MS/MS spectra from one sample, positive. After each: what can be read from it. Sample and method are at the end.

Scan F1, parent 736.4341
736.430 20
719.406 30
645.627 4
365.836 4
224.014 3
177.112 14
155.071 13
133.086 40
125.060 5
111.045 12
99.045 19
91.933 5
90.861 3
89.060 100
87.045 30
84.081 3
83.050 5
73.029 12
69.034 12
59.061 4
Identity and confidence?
C32H66NO17+; most likely C32H62O17 as [M+NH4]+. No structure assigned. (p = 0.84). Retention time: 1.6 min.
Structure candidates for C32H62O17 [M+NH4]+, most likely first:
- OCCOCCOCCOCCOCCOCCOCCOC1COC2C(OCCOCCOCCOCCOCCOCCO)COC12 (in silico), p=12%
- none of these, p=88%
Peak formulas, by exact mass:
- 69.034: C4H5O+
- 73.029: C3H5O2+
- 83.050: C5H7O+
- 87.045: C4H7O2+
- 89.060: C4H9O2+
- 99.045: C5H7O2+
- 111.045: C6H7O2+
- 125.060: C7H9O2+
- 133.086: C6H13O3+
- 155.071: C8H11O3+
- 177.112: C8H17O4+
- 719.406: C32H63O17+ (loss of NH3)
- 736.430: precursor

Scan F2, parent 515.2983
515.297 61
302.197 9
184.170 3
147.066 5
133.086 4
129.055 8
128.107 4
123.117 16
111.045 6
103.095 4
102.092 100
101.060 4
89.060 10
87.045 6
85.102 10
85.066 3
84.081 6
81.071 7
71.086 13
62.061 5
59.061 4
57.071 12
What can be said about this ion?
Fragments with one fitting formula: 123.117 C9H15+, 89.060 C4H9O2+, 87.045 C4H7O2+, 85.102 C6H13+, 84.081 C5H10N+, 81.071 C6H9+, 71.086 C5H11+, 57.071 C4H9+. No formula scored well. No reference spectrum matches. Retention time: 1.7 min.

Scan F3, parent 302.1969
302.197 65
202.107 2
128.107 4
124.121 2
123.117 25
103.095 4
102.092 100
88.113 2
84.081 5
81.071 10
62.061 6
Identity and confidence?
Tentatively CC1(C)CC(OC(=O)CCC(=O)O)CC(C)(C)N1CCO (C15H27NO5, [M+H]+). (p = 0.65). Retention time: 1.7 min.
Structure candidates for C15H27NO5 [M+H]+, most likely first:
- CC1(C)CC(OC(=O)CCC(=O)O)CC(C)(C)N1CCO, p=65%
- CC1(C)CC(O)CC(C)(C)N1CCOC(=O)CCC(=O)O, p=5%
- CCON1C(C)(C)CC(OC(=O)CCC(=O)O)CC1(C)C, p=4%
- CC(O)N1C(C)(C)CC(OC(=O)CCC(=O)O)CC1(C)C, p=3%
- none of these, p=23%
Peak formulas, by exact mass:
- 62.061: C2H8NO+
- 81.071: C6H9+
- 84.081: C5H10N+
- 102.092: C5H12NO+
- 123.117: C9H15+ (loss of C6H13NO5)
- 128.107: C7H14NO+ (loss of C8H14O4)
- 302.197: precursor

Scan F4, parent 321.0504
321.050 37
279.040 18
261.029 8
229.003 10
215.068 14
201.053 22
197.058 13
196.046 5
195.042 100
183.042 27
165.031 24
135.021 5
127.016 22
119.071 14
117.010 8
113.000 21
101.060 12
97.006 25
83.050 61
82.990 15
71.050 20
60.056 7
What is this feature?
Losses from the precursor: C2H2O to 279.040. Fragments with one fitting formula: 119.071 C5H11O3+. Formula candidates: C8H19O9P2+ (score 0.32, explains 97%). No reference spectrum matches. Retention time: 1.7 min.

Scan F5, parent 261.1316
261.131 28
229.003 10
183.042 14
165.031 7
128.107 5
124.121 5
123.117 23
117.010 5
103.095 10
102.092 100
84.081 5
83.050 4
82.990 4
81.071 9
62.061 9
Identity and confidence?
Best ion formula, uncertain: C10H22NaO6+. This ion alone may not settle the call. Retention time: 1.7 min.

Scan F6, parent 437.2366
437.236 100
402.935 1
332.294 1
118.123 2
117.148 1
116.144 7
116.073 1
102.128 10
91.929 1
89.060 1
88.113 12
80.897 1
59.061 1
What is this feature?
Fragments with one fitting formula: 118.123 C6H16NO+, 116.144 C7H18N+, 102.128 C6H16N+, 89.060 C4H9O2+, 88.113 C5H14N+, 59.061 C2H7N2+. No formula scored well. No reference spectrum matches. Retention time: 1.7 min.

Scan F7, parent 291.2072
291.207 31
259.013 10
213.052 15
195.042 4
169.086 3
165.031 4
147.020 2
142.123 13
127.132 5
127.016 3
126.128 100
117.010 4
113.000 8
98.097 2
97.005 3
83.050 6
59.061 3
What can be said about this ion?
C17H27N2O2+; most likely C17H26N2O2 as [M+H]+. No structure assigned. (p = 0.82). Retention time: 1.7 min.
Peak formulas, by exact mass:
- 83.050: C5H7O+
- 126.128: C8H16N+ (loss of C9H11NO2)
- 142.123: C8H16NO+ (loss of C9H11NO)
- 291.207: precursor

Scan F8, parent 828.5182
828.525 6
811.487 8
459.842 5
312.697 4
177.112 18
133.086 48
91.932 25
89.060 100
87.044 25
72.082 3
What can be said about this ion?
Tentatively OCCOCCOCCOCCOCCOCCOCCOCCOCCOCCOCCOCCOCCOCCOCCOCCOCCOCCO (C36H74O19, [M+NH4]+). Class: Organooxygen compounds. (p = 0.68). Retention time: 1.6 min.
Structure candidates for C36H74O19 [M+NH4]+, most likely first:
- OCCOCCOCCOCCOCCOCCOCCOCCOCCOCCOCCOCCOCCOCCOCCOCCOCCOCCO, p=68%
- none of these, p=32%
Peak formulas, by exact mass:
- 87.044: C4H7O2+
- 89.060: C4H9O2+
- 133.086: C6H13O3+
- 177.112: C8H17O4+
- 828.525: precursor

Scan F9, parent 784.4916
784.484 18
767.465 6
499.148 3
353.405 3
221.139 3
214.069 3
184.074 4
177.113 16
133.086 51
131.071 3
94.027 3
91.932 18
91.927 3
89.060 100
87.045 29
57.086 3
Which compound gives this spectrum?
Likely HO-PEG17-OH, OCCOCCOCCOCCOCCOCCOCCOCCOCCOCCOCCOCCOCCOCCOCCOCCOCCO (C34H70O18, [M+NH4]+). Class: Organooxygen compounds. (p = 0.86). Retention time: 1.6 min.
Structure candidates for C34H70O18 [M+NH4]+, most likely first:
- HO-PEG17-OH, OCCOCCOCCOCCOCCOCCOCCOCCOCCOCCOCCOCCOCCOCCOCCOCCOCCO, p=86%
- none of these, p=14%
Peak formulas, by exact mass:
- 87.045: C4H7O2+
- 89.060: C4H9O2+ (*CCOCCO)
- 133.086: C6H13O3+ (*CCOCCOCCO)
- 177.113: C8H17O4+ (*CCOCCOCCOCCO)
- 767.465: C34H71O18+ (loss of NH3)

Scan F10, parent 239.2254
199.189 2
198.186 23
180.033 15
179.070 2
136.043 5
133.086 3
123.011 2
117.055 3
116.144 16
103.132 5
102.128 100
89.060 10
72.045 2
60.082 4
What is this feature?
Fragments with one fitting formula: 116.144 C7H18N+, 102.128 C6H16N+. No formula scored well. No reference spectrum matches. Retention time: 1.7 min.

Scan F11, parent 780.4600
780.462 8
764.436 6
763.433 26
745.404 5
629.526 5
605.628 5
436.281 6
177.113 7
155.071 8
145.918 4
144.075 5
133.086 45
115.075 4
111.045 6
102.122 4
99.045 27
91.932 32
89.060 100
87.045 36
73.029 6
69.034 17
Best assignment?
Losses from the precursor: NH3 to 763.433. Fragments with one fitting formula: 89.060 C4H9O2+, 87.045 C4H7O2+, 73.029 C3H5O2+. Commonly read as 89.060 (polyethylene glycol unit), though other structures fit. No formula scored well. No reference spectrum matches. Retention time: 1.6 min.

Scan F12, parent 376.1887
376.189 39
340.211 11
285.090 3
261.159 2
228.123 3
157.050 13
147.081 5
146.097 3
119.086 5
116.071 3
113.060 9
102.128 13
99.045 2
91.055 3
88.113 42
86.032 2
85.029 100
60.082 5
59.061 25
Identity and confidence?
Fragments with one fitting formula: 102.128 C6H16N+, 88.113 C5H14N+, 85.029 C4H5O2+, 60.082 C3H10N+, 59.061 C2H7N2+. Commonly read as 85.029 (the acylcarnitine marker), though other structures fit. No formula scored well. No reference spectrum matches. Retention time: 1.8 min.

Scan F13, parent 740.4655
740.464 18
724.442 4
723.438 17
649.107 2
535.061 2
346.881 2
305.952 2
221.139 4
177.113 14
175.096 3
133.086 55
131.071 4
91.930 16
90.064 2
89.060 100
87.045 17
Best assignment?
Likely HO-PEG16-OH, OCCOCCOCCOCCOCCOCCOCCOCCOCCOCCOCCOCCOCCOCCOCCOCCO (C32H66O17, [M+NH4]+). Class: Organooxygen compounds. (p = 0.81). Retention time: 1.6 min.
Structure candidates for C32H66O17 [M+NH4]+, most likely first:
- HO-PEG16-OH, OCCOCCOCCOCCOCCOCCOCCOCCOCCOCCOCCOCCOCCOCCOCCOCCO, p=81%
- none of these, p=19%
Peak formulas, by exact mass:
- 87.045: C4H7O2+
- 89.060: C4H9O2+ (*CCOCCO)
- 131.071: C6H11O3+
- 133.086: C6H13O3+ (*CCOCCOCCO)
- 177.113: C8H17O4+ (*CCOCCOCCOCCO)
- 723.438: C32H67O17+ (loss of NH3)
- 740.464: precursor

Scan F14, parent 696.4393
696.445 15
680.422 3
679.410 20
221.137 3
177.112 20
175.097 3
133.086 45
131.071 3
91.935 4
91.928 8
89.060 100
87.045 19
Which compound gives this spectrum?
Likely HO-PEG15-OH, OCCOCCOCCOCCOCCOCCOCCOCCOCCOCCOCCOCCOCCOCCOCCO (C30H62O16, [M+NH4]+). (p = 0.87). Retention time: 1.6 min.
Structure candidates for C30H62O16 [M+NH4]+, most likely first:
- HO-PEG15-OH, OCCOCCOCCOCCOCCOCCOCCOCCOCCOCCOCCOCCOCCOCCOCCO, p=87%
- none of these, p=13%
Peak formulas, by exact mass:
- 87.045: C4H7O2+
- 89.060: C4H9O2+ (*CCOCCO)
- 133.086: C6H13O3+ (*CCOCCOCCO)
- 177.112: C8H17O4+ (*CCOCCOCCOCCO)
- 679.410: C30H63O16+ (loss of NH3)
- 696.445: precursor

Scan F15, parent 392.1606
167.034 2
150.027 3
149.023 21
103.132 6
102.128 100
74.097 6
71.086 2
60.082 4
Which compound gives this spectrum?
C21H27ClNO4+; most likely C21H26ClNO4 as [M+H]+. No structure assigned. Class: Isoquinolines and derivatives. A better scan would help confirm this. (p = 0.89). Retention time: 1.7 min.
Structure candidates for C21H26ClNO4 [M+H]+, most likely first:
- COc1cc(Cl)c(CC2c3cc(OC)c(OC)cc3CCN2C)cc1OC, p=12%
- COc1cc2c(cc1OC)C(Cc1ccc(OC)c(OC)c1Cl)N(C)CC2 (in silico), p=3%
- none of these, p=85%
Peak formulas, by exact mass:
- 60.082: C3H10N+
- 74.097: C4H12N+
- 102.128: C6H16N+
- 149.023: C8H5O3+

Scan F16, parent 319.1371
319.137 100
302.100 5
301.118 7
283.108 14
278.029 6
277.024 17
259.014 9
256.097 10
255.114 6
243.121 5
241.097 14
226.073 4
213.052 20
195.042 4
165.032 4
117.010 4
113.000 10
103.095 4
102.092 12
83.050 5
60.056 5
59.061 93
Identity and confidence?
Likely metal adduct ion. (p = 0.55). Retention time: 1.7 min.

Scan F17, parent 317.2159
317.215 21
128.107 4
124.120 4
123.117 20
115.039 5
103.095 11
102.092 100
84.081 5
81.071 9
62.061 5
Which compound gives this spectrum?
Fragments with one fitting formula: 123.117 C9H15+, 115.039 C5H7O3+, 84.081 C5H10N+, 81.071 C6H9+, 62.061 C2H8NO+. No formula scored well. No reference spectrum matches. Retention time: 1.7 min.

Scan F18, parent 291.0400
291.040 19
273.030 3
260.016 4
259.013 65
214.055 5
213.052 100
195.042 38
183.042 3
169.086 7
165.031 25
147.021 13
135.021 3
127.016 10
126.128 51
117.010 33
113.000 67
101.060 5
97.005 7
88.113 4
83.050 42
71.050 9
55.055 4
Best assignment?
Losses from the precursor: CH4O to 259.013. No formula scored well. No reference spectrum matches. Retention time: 1.7 min.

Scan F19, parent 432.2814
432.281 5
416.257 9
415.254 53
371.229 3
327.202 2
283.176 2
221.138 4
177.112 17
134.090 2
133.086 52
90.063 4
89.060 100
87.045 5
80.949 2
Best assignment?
Likely Nonaethylene glycol, OCCOCCOCCOCCOCCOCCOCCOCCOCCO (C18H38O10, [M+NH4]+). Class: Organooxygen compounds. (p = 0.87). Retention time: 1.7 min.
Structure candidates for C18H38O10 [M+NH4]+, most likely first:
- Nonaethylene glycol, OCCOCCOCCOCCOCCOCCOCCOCCOCCO, p=87%
- none of these, p=13%
Peak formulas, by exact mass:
- 87.045: C4H7O2+
- 89.060: C4H9O2+ (*CCOCCO)
- 133.086: C6H13O3+ (*CCOCCOCCO)
- 177.112: C8H17O4+ (*CCOCCOCCOCCO)
- 221.138: C10H21O5+ (*CCOCCOCCOCCOCCO)
- 415.254: C18H39O10+ (loss of NH3)
- 432.281: precursor

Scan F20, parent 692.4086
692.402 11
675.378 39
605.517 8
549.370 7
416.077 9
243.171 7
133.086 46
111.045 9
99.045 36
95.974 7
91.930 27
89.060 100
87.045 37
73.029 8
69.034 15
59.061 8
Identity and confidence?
C30H62NO16+; most likely C30H58O16 as [M+NH4]+. No structure assigned. (p = 0.70). Retention time: 1.6 min.
Structure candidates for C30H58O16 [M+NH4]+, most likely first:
- OCCOCCOCCOCCOCCOCCOC1COC2C(OCCOCCOCCOCCOCCOCCO)COC12 (in silico), p=12%
- COC(=O)CCOCCOCCOCCOCCOCCOCCOCCOCCOCCOCCOCCOCCC(=O)OC, p=3%
- none of these, p=85%
Peak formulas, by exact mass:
- 69.034: C4H5O+
- 73.029: C3H5O2+
- 87.045: C4H7O2+
- 89.060: C4H9O2+
- 99.045: C5H7O2+
- 111.045: C6H7O2+
- 133.086: C6H13O3+
- 549.370: C28H53O10+ (loss of C2H9NO6)
- 692.402: precursor

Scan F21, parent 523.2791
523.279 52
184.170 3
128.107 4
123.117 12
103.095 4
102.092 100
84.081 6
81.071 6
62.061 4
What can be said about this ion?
Fragments with one fitting formula: 123.117 C9H15+, 84.081 C5H10N+, 81.071 C6H9+. No formula scored well. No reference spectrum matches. Retention time: 1.7 min.

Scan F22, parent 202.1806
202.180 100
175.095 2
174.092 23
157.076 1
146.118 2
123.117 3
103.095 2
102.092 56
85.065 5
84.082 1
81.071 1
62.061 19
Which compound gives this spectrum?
Likely 4-Hydroxy-1-(2-hydroxyethyl)-2,2,6,6-tetramethylpiperidine, CC1(C)CC(O)CC(C)(C)N1CCO (C11H23NO2, [M+H]+). Class: Piperidines. (p = 0.76). Retention time: 1.7 min.
Structure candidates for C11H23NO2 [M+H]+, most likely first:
- 4-Hydroxy-1-(2-hydroxyethyl)-2,2,6,6-tetramethylpiperidine, CC1(C)CC(O)CC(C)(C)N1CCO, p=76%
- 1-(2-hydroxyethyl)-2,2,5,6-tetramethylpiperidin-4-ol, CC1C(O)CC(C)(C)N(CCO)C1C, p=4%
- 1-(2-hydroxyethyl)-2,2,5,5-tetramethylpiperidin-4-ol, CC1(C)CN(CCO)C(C)(C)CC1O, p=4%
- none of these, p=16%
Peak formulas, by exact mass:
- 62.061: C2H8NO+ (loss of C9H16O)
- 85.065: C5H9O+ (loss of C6H15NO)
- 102.092: C5H12NO+ (loss of C6H12O)
- 123.117: C9H15+ (loss of C2H9NO2)
- 202.180: precursor

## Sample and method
Organism: Homo sapiens
MS platform: Q-Exactive
Preparation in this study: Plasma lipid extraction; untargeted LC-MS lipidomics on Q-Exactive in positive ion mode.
Clinical group: early-stage lung cancer
Material: plasma
Method: positive mode LC-MS, Q-Exactive
Dataset: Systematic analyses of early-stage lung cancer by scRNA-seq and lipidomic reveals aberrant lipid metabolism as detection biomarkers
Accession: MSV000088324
